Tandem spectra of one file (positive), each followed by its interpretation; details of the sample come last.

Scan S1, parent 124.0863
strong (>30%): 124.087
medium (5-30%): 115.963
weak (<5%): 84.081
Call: Composition C6H10N3+; not identified further. This scan alone may not settle the call. tR 595 s.

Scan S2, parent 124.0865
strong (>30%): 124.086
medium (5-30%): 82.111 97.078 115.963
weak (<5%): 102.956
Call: Composition C6H10N3+; not identified further. This scan alone may not settle the call. tR 596 s.

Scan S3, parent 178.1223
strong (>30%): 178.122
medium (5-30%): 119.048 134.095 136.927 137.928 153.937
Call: Tentative composition C11H16NO+. tR 596 s.

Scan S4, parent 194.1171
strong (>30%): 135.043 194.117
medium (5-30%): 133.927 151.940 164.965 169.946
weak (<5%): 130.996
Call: Tentative composition C11H16NO2+. tR 596 s.
Assigned peaks: 135.043: C8H7O2+ loss of C3H9N | 194.117: C11H16NO2+ precursor

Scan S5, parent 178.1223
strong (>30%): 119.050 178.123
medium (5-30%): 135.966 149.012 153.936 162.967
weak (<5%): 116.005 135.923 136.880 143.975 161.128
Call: Tentative composition C11H16NO+. tR 597 s.

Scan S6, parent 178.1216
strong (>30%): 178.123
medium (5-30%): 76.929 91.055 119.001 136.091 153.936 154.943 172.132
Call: Composition C11H16NO+; not identified further. This scan alone may not settle the call. tR 599 s.

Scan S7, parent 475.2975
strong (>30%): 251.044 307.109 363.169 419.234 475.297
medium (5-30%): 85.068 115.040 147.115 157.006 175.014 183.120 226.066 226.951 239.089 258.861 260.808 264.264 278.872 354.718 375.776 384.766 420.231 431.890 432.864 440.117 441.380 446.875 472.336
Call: C28H44O4P+; most likely C28H43O4P as [M+H]+. No structure assigned. Class: Organic phosphoric acids and derivatives. tR 604 s.
Assigned peaks: 147.115: C11H15+ | 157.006: C6H6O3P+ | 175.014: C6H8O4P+ | 251.044: C12H12O4P+ | 307.109: C16H20O4P+ loss of C12H24 | 363.169: C20H28O4P+ loss of C8H16 | 419.234: C24H36O4P+ loss of C4H8 | 475.297: C28H44O4P+ precursor
Ranked candidates for C28H43O4P [M+H]+: bis(2,4-ditert-butylphenyl) hydrogen phosphate, CC(C)(C)c1ccc(OP(=O)(O)Oc2ccc(C(C)(C)C)cc2C(C)(C)C)c(C(C)(C)C)c1: 0.31 | CC(C)(C)CC(C)(C)c1ccc(OP(=O)(O)Oc2ccc(C(C)(C)CC(C)(C)C)cc2)cc1: 0.14 | CC(C)(C)CC(C)(C)c1ccccc1OP(=O)(O)Oc1ccccc1C(C)(C)CC(C)(C)C: 0.03 | not listed: 0.52

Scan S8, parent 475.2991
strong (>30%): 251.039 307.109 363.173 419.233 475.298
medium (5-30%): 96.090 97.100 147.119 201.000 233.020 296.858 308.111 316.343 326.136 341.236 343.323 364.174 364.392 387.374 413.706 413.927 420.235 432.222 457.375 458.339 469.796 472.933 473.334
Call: [M+H]+ of C28H43O4P; best candidate, uncertain: bis(2,4-ditert-butylphenyl) hydrogen phosphate, CC(C)(C)c1ccc(OP(=O)(O)Oc2ccc(C(C)(C)C)cc2C(C)(C)C)c(C(C)(C)C)c1. Class: Organic phosphoric acids and derivatives. This scan alone may not settle the call. tR 605 s.
Assigned peaks: 97.100: C7H13+ | 307.109: C16H20O4P+ loss of C12H24 | 363.173: C20H28O4P+ loss of C8H16 | 419.233: C24H36O4P+ loss of C4H8 | 475.298: C28H44O4P+ precursor
Ranked candidates for C28H43O4P [M+H]+: bis(2,4-ditert-butylphenyl) hydrogen phosphate, CC(C)(C)c1ccc(OP(=O)(O)Oc2ccc(C(C)(C)C)cc2C(C)(C)C)c(C(C)(C)C)c1: 0.53 | not listed: 0.47

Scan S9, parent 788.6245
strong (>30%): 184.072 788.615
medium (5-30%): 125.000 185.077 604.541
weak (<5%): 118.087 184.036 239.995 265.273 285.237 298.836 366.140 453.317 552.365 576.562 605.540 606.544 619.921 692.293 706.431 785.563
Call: C44H87NO8P+; most likely C44H86NO8P as [M+H]+. No structure assigned. This scan alone may not settle the call. tR 608 s.
Assigned peaks: 125.000: C2H6O4P+ | 184.072: C5H15NO4P+ | 788.615: C44H87NO8P+ precursor

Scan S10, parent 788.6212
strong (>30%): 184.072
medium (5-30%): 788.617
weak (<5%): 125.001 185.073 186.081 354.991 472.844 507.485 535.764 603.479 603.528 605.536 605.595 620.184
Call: Probably PC 36:1, C44H86NO8P, as [M+H]+. tR 610 s.
Assigned peaks: 125.001: C2H6O4P+ | 184.072: C5H15NO4P+ | 788.617: C44H87NO8P+ precursor

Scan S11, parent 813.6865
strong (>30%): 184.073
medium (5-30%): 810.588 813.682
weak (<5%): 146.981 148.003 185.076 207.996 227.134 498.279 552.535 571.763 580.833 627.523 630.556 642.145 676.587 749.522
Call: Probably SM 42:2;O2, C47H93N2O6P, as [M+H]+. tR 614 s.
Assigned peaks: 184.073: C5H15NO4P+ | 552.535: C35H70NO3+ | 813.682: C47H94N2O6P+ precursor

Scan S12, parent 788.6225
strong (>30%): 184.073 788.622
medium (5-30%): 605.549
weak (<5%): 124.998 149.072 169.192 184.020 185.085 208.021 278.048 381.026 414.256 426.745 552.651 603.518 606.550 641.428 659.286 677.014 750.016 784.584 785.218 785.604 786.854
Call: Probably PC 36:1, C44H86NO8P, as [M+H]+. This scan alone may not settle the call. tR 617 s.
Assigned peaks: 184.073: C5H15NO4P+ | 605.549: C39H73O4+ loss of C5H14NO4P | 788.622: C44H87NO8P+ precursor

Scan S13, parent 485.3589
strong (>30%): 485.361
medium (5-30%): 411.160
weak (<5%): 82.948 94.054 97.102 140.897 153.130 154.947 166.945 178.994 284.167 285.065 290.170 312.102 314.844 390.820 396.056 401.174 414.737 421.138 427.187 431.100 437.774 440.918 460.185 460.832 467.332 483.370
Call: Composition C29H50NaO4+; not identified further. This ion alone may not settle the call. tR 619 s.

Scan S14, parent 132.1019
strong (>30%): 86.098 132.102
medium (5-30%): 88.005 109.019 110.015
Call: Composition C6H14NO2+; not identified further. tR 622 s.

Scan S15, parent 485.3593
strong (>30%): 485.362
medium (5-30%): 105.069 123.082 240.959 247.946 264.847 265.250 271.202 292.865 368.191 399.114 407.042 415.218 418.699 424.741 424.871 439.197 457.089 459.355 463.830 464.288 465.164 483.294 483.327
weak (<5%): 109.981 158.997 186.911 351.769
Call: Tentative composition C29H50NaO4+. This ion alone may not settle the call. tR 623 s.

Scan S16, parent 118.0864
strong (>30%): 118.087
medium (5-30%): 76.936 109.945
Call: Tentative composition C5H12NO2+. This scan alone may not settle the call. tR 624 s.

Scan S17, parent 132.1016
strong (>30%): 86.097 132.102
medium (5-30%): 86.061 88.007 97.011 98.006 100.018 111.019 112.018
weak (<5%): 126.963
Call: [M+H]+ of C6H13NO2; a weak lead is Leucine, CC(C)CC(N)C(=O)O or something close to it. Class: Carboxylic acids and derivatives. This scan alone may not settle the call. tR 625 s.
Assigned peaks: 86.061: C4H8NO+ loss of C2H6O | 86.097: C5H12N+ loss of CH2O2 | 132.102: C6H14NO2+ precursor
Ranked candidates for C6H13NO2 [M+H]+: Leucine, CC(C)CC(N)C(=O)O: 0.53 | Isoleucine, CCC(C)C(N)C(=O)O: 0.08 | not listed: 0.39

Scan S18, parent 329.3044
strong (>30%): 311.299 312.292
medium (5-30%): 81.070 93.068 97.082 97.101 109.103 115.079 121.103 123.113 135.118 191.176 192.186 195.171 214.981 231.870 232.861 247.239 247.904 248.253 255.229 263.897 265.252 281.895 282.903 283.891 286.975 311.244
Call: Tentative composition C20H41O3+. Some main peaks are unassigned, so the spectrum may be mixed. tR 627 s.

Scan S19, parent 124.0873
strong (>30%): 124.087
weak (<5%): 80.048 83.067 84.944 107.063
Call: Tentative composition C6H10N3+. This scan alone may not settle the call. tR 630 s.

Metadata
Sample origin: Mus musculus
Instrument: maXis
Preparation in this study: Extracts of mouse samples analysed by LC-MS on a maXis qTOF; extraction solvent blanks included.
Run details: genotype: wild type; model: MUP-uPA
Dataset: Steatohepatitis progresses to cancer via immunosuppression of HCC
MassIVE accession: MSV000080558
